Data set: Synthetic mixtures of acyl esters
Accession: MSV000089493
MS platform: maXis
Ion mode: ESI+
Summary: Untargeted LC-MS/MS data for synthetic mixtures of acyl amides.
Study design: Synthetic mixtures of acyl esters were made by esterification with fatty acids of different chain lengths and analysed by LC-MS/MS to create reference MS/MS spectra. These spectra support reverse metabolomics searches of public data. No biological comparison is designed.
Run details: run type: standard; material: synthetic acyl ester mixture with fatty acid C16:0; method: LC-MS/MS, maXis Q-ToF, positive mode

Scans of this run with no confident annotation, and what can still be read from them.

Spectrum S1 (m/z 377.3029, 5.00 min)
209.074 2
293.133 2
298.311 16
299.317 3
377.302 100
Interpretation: Ion formula C22H42NaO3+; adduct and structure open. This ion alone may not settle the call.

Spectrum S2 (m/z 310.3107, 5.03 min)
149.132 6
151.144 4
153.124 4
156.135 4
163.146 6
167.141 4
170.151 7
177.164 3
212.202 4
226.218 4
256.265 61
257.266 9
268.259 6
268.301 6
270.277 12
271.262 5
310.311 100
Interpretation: Ion formula C20H40NO+; adduct and structure open. This scan alone may not settle the call.

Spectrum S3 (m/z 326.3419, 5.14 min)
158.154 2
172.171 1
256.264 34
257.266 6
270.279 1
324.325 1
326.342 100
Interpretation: Ion C21H44NO+, likely [M+H]+ of C21H43NO; structure open. Likely class: Fatty Acyls. (p = 0.99).
Peaks:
- 326.342 C21H44NO+ (precursor)
- 256.264 C16H34NO+ (C5H10 lost)
- 158.154 C9H20NO+ (C12H24 lost)
Ranked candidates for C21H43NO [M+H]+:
- amylamine-C16:0, CCCCCCCCCCCCCCCC(=O)NCCCCC (0.16)
- N-(3-methylbutyl)hexadecanamide, CCCCCCCCCCCCCCCC(=O)NCCC(C)C (0.10)
- CCCCCCCCCCCCCCCC(=O)NCC(C)CC (in silico) (0.06)
- something else (0.68)

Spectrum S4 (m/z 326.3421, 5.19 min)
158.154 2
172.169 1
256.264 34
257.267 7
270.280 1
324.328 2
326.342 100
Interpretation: Ion C21H44NO+, likely [M+H]+ of C21H43NO; structure open. Likely class: Fatty Acyls. (p = 0.98).
Peaks:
- 326.342 C21H44NO+ (precursor)
- 256.264 C16H34NO+ (C5H10 lost)
- 158.154 C9H20NO+ (C12H24 lost)
Ranked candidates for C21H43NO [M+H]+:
- amylamine-C16:0, CCCCCCCCCCCCCCCC(=O)NCCCCC (0.16)
- N-(3-methylbutyl)hexadecanamide, CCCCCCCCCCCCCCCC(=O)NCCC(C)C (0.10)
- CCCCCCCCCCCCCCCC(=O)NCC(C)CC (in silico) (0.06)
- something else (0.68)

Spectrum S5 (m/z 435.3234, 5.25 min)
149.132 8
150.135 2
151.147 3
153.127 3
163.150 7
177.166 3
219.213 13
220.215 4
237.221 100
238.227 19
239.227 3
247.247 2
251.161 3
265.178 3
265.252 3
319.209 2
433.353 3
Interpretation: Low-mass fragments fit 149.132 C11H17+. Ranked ion formulas (unconfirmed): C25H43N2O4+ (score 0.09, explains 34%). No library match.

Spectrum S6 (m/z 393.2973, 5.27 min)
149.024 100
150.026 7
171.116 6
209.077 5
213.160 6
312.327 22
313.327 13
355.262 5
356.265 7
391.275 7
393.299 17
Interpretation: Ion formula C22H42NaO4+; adduct and structure open. This ion alone may not settle the call.

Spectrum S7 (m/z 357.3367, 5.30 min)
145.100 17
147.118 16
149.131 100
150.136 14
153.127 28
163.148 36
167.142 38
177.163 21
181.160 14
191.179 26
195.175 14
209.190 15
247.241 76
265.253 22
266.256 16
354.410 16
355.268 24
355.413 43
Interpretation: Tentative composition C22H45O3+. This ion alone may not settle the call.

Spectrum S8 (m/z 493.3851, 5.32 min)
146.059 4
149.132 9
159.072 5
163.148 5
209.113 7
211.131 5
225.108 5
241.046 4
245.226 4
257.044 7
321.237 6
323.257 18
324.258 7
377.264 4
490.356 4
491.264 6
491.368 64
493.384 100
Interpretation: Low-mass fragments fit 163.148 C12H19+, 149.132 C11H17+. Ranked ion formulas (unconfirmed): C25H53N2O7+ (score 0.13, explains 63%). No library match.
